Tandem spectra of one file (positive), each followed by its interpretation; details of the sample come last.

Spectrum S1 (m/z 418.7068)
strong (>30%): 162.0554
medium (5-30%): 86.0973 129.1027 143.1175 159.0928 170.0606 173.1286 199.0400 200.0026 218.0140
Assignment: By mass alone: 86.0973 C5H12N+. It comes off at 173 s.

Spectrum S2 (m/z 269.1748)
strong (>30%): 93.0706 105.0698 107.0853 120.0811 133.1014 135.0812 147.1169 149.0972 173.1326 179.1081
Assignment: By mass alone: 93.0706 C7H9+. It comes off at 176 s.

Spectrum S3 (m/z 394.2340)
strong (>30%): 86.0968 [C5H12N+] 120.0811 [C8H10N+] 129.1031 [C6H13N2O+] 136.0761 [C8H10NO+] 167.0818 [C8H11N2O2+] 182.1303 [C9H16N3O+] 183.1135 [C9H15N2O2+] 185.1656 [C10H21N2O+] 279.1340 [C14H19N2O4+]
medium (5-30%): 72.0810 [C4H10N+]
Assignment: Ion formula probably C20H32N3O5+. It comes off at 176 s.

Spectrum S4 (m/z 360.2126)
strong (>30%): 72.0820 [C4H10N+] 84.0452 [C4H6NO+] 86.0969 [C5H12N+] 102.0555 [C4H8NO2+] 132.1030 [C6H14NO2+] 197.1287 [C10H17N2O2+] 201.1237 [C9H17N2O3+] 243.1344 [C11H19N2O4+]
medium (5-30%): 143.1184 [C7H15N2O+] 244.1655 [C11H22N3O3+]
Assignment: [M+H]+ of C16H29N3O6; a weak lead is Glu-Leu-Val, CC(C)CC(NC(=O)C(N)CCC(=O)O)C(=O)NC(C(=O)O)C(C)C or something close to it. It comes off at 177 s.
Structure candidates for C16H29N3O6 [M+H]+, most likely first: Val-Glu-Leu, CC(C)CC(NC(=O)C(CCC(=O)O)NC(=O)C(N)C(C)C)C(=O)O 0.11; Glu-Leu-Val, CC(C)CC(NC(=O)C(N)CCC(=O)O)C(=O)NC(C(=O)O)C(C)C 0.06; Val-Glu-Ile, CCC(C)C(NC(=O)C(CCC(=O)O)NC(=O)C(N)C(C)C)C(=O)O 0.06; Glu-Val-Leu, CC(C)CC(NC(=O)C(NC(=O)C(N)CCC(=O)O)C(C)C)C(=O)O 0.04; Glu-Ile-Val, CCC(C)C(NC(=O)C(N)CCC(=O)O)C(=O)NC(C(=O)O)C(C)C 0.03; not listed 0.70

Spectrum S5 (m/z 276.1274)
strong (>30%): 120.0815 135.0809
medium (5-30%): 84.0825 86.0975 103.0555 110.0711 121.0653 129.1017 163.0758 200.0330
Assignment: By mass alone: 86.0975 C5H12N+, 84.0825 C5H10N+. It comes off at 181 s.

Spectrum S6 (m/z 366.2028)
strong (>30%): 84.0810 [C5H10N+] 86.0977 [C5H12N+] 110.0724 [C5H8N3+] 120.0809 [C8H10N+] 129.1024 [C6H13N2O+] 136.0769 [C8H10NO+] 159.0924 [C10H11N2+] 173.1284 [C8H17N2O2+]
medium (5-30%): 149.0751 164.0711 [C9H10NO2+]
Assignment: Ion C18H28N3O5+, likely [M+H]+ of C18H27N3O5; structure open. It comes off at 181 s.
Structure candidates for C18H27N3O5 [M+H]+, most likely first: Ser-Leu-Phe, CC(C)CC(NC(=O)C(N)CO)C(=O)NC(Cc1ccccc1)C(=O)O 0.23; CC(C)CC(NC(=O)C(O)CN)C(=O)NC(Cc1ccccc1)C(=O)O 0.04; Tyr-Ala-Ile, CCC(C)C(NC(=O)C(C)NC(=O)C(N)Cc1ccc(O)cc1)C(=O)O 0.03; Ile-Tyr-Ala, CCC(C)C(N)C(=O)NC(Cc1ccc(O)cc1)C(=O)NC(C)C(=O)O 0.03; Ser-Ile-Phe, CCC(C)C(NC(=O)C(N)CO)C(=O)NC(Cc1ccccc1)C(=O)O 0.03; not listed 0.64

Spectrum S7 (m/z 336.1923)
strong (>30%): 164.0713 [C9H10NO2+]
medium (5-30%): 72.0819 [C4H10N+] 110.0720 [C5H8N3+] 120.0815 [C8H10N+] 132.0815 [C9H10N+] 143.1189 [C7H15N2O+] 159.0914 [C10H11N2+] 165.0743 166.0857 [C9H12NO2+] 170.0595 [C11H8NO+]
Assignment: Ion formula probably C17H26N3O4+. It comes off at 184 s.

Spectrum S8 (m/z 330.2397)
strong (>30%): 72.0815 [C4H10N+] 171.1500 [C9H19N2O+]
medium (5-30%): 86.0978 [C5H12N+] 110.0716 [C5H8N3+] 120.0811 [C8H10N+] 132.1015 [C6H14NO2+] 172.1513 199.1443 [C10H19N2O2+] 231.1718 [C11H23N2O3+] 270.1807 [C13H24N3O3+]
Assignment: Ion C16H32N3O4+, likely [M+H]+ of C16H31N3O4; structure open. It comes off at 185 s.
Structure candidates for C16H31N3O4 [M+H]+, most likely first: Val-Val-Leu, CC(C)CC(NC(=O)C(NC(=O)C(N)C(C)C)C(C)C)C(=O)O 0.29; Val-Val-Ile, CCC(C)C(NC(=O)C(NC(=O)C(N)C(C)C)C(C)C)C(=O)O 0.18; not listed 0.53

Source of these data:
Sample origin: Mus musculus
MS platform: maXis
Preparation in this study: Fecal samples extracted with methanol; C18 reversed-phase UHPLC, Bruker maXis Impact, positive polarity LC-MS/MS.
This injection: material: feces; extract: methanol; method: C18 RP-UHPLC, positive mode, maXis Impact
Dataset: SEED Mouse Fecal
Tags: mouse, fecal, SEED
Accession: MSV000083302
